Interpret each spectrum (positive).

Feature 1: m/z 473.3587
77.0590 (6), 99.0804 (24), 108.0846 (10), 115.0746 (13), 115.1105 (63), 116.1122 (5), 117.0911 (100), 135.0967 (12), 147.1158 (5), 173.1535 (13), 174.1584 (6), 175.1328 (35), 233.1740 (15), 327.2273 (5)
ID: By mass alone: 173.1535 C10H21O2+, 117.0911 C6H13O2+, 99.0804 C6H11O+, 77.0590 C3H9O2+. Tentative formulas, best first: C25H49N2O6+ (70% of fragment height). Observed at 7.0 min.

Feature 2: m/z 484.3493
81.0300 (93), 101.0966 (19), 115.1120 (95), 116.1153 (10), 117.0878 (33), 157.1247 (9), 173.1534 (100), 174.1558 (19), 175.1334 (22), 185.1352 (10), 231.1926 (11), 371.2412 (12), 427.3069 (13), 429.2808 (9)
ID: By mass alone: 173.1534 C10H21O2+, 115.1120 C7H15O+, 101.0966 C6H13O+. Observed at 7.0 min.

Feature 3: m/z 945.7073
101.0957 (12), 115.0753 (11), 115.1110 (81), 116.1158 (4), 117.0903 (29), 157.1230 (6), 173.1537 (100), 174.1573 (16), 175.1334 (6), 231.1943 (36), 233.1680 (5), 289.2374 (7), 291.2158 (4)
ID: Tentative composition C49H101O16+. Likely class: Organooxygen compounds. Observed at 7.0 min.
Possible structures for C49H100O16 [M+H]+ (probability): 0.11 CCCCOC(C)COC(C)COC(C)COC(C)COC(C)COC(C)COC(C)COC(C)COC(C)COC(C)COC(C)COC(C)COC(C)COC(C)COC(C)CO; 0.07 CCCCOCC(C)OCC(C)OCC(C)OCC(C)OCC(C)OCC(C)OCC(C)OCC(C)OCC(C)OCC(C)OCC(C)OCC(C)OCC(C)OCC(C)OCC(C)O (in silico); 0.06 CC(C)COC(C)COC(C)COC(C)COC(C)COC(C)COC(C)COC(C)COC(C)COC(C)COC(C)COC(C)COC(C)COC(C)COC(C)COC(C)CO; 0.76 none of these
Annotated peaks: 101.0957 = C6H13O+; 115.0753 = C6H11O2+; 115.1110 = C7H15O+; 117.0903 = C6H13O2+; 173.1537 = C10H21O2+; 231.1943 = C13H27O3+; 289.2374 = C16H33O4+

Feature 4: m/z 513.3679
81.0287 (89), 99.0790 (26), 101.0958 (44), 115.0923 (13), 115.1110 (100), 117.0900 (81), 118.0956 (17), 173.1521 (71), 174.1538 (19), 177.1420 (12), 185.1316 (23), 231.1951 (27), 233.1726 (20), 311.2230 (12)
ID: Tentative formulas, best first: C31H49N2O4+ (79% of fragment height). Observed at 7.2 min.

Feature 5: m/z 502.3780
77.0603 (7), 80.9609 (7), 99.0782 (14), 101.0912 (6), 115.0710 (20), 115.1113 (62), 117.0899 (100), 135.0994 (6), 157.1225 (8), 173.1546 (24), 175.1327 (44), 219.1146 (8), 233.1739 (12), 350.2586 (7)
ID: By mass alone: 157.1225 C9H17O2+, 77.0603 C3H9O2+. Observed at 7.2 min.

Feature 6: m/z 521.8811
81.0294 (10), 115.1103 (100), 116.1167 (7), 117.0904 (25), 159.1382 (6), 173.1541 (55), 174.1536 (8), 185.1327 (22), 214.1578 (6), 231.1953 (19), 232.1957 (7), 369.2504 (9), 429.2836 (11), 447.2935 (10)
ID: By mass alone: 159.1382 C9H19O2+, 116.1167 C5H14N3+. Observed at 7.2 min.

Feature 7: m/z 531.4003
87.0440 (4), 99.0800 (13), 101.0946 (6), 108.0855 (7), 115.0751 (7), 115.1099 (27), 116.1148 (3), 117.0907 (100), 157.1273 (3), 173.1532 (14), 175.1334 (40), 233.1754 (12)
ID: By mass alone: 173.1532 C10H21O2+, 115.0751 C6H11O2+. Observed at 7.4 min.

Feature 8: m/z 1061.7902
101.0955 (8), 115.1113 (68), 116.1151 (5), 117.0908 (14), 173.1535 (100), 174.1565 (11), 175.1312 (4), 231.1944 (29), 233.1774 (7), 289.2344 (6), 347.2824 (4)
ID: By mass alone: 173.1535 C10H21O2+, 117.0908 C6H13O2+. Observed at 7.4 min.

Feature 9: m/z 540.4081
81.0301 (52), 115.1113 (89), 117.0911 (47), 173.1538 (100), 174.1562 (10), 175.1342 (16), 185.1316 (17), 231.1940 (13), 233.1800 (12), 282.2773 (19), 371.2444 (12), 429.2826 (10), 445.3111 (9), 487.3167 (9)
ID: By mass alone: 173.1538 C10H21O2+, 117.0911 C6H13O2+. Observed at 7.5 min.

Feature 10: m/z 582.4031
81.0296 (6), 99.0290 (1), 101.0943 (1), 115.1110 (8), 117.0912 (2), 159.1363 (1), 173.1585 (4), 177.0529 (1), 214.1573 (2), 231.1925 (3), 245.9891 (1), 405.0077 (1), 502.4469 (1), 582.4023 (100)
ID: By mass alone: 117.0912 C6H13O2+. Observed at 7.6 min.

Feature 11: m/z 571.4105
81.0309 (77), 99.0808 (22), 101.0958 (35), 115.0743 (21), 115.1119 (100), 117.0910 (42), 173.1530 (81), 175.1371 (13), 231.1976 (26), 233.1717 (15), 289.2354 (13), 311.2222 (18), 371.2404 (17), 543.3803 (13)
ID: By mass alone: 117.0910 C6H13O2+, 115.1119 C7H15O+, 99.0808 C6H11O+. Observed at 7.6 min.

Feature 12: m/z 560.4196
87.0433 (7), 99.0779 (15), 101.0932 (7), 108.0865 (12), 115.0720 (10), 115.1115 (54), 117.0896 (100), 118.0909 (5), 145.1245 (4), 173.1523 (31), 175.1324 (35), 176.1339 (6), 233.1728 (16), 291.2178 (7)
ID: By mass alone: 115.1115 C7H15O+, 87.0433 C4H7O2+. Observed at 7.6 min.

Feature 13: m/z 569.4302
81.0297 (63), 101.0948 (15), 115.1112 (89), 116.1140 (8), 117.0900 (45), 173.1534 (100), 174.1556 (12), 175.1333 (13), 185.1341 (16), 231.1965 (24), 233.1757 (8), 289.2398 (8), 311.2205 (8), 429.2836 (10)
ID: By mass alone: 173.1534 C10H21O2+. Tentative formulas, best first: C35H57N2O4+ (71% of fragment height). Observed at 7.6 min.

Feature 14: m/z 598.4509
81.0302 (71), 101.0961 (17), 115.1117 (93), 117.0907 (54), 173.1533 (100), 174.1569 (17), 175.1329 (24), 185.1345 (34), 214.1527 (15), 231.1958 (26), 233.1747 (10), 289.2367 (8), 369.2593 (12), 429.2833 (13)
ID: By mass alone: 173.1533 C10H21O2+, 115.1117 C7H15O+, 101.0961 C6H13O+. Observed at 7.8 min.

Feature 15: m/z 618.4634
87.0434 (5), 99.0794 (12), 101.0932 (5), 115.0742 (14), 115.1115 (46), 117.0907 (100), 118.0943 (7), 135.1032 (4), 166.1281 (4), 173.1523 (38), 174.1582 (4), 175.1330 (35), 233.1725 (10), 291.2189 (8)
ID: By mass alone: 115.1115 C7H15O+, 87.0434 C4H7O2+. Tentative formulas, best first: C39H60N3O3+ (77% of fragment height). Observed at 8.0 min.

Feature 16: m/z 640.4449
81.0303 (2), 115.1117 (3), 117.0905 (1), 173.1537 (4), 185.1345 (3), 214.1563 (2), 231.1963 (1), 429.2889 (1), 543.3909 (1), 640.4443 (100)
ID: By mass alone: 173.1537 C10H21O2+, 115.1117 C7H15O+. Observed at 8.0 min.

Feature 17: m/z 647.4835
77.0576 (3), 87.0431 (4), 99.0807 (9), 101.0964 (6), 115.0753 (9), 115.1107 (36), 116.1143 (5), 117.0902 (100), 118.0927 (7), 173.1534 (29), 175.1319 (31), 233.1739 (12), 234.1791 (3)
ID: By mass alone: 173.1534 C10H21O2+, 115.0753 C6H11O2+, 101.0964 C6H13O+, 99.0807 C6H11O+. Observed at 8.1 min.

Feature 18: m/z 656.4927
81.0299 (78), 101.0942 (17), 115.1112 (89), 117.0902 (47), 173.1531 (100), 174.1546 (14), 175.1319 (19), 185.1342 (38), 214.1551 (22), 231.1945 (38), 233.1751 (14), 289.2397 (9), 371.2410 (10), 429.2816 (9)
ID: C33H70NO11+; most likely C33H66O11 as [M+NH4]+. No structure assigned. Observed at 8.2 min.
Annotated peaks: 115.1112 = C7H15O+; 117.0902 = C6H13O2+; 173.1531 = C10H21O2+; 175.1319 = C9H19O3+; 231.1945 = C13H27O3+; 233.1751 = C12H25O4+

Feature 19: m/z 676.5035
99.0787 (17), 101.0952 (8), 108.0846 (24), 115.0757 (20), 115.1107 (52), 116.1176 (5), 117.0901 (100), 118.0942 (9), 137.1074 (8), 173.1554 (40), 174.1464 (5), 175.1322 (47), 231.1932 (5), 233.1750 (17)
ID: By mass alone: 137.1074 C8H13N2+, 115.0757 C6H11O2+. Observed at 8.3 min.

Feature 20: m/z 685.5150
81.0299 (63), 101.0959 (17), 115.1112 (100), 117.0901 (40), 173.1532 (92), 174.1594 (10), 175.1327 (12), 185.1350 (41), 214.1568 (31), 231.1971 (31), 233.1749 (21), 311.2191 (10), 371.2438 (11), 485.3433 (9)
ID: By mass alone: 173.1532 C10H21O2+, 101.0959 C6H13O+. Observed at 8.3 min.

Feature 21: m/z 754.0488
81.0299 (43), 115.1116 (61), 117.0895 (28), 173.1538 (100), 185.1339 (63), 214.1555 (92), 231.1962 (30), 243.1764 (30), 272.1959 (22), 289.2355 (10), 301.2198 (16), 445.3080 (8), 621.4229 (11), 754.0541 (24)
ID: By mass alone: 173.1538 C10H21O2+, 115.1116 C7H15O+. Observed at 8.7 min.

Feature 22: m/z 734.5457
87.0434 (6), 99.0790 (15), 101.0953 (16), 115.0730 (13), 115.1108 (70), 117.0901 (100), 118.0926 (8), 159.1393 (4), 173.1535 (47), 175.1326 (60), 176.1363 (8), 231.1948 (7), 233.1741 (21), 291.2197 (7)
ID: By mass alone: 173.1535 C10H21O2+, 87.0434 C4H7O2+. Observed at 8.7 min.

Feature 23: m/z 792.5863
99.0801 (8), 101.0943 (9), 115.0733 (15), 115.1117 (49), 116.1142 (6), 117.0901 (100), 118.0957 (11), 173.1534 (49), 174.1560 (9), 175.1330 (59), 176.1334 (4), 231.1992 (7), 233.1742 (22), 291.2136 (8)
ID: By mass alone: 173.1534 C10H21O2+, 115.1117 C7H15O+. Observed at 9.0 min.

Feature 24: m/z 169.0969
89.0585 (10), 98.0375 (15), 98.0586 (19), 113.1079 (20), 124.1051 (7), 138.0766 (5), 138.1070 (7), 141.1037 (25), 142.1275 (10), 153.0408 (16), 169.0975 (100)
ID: Tentative composition C8H13N2O2+. Observed at 11.6 min.

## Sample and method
Species: Escherichia coli
MS platform: maXis 4G
Material: culture supernatant
Extract: solid-phase extraction, methanol eluate
Medium: tryptic soy broth
Dataset: AMG Bloom Attack
Keywords: bacteria, cultures, bloom
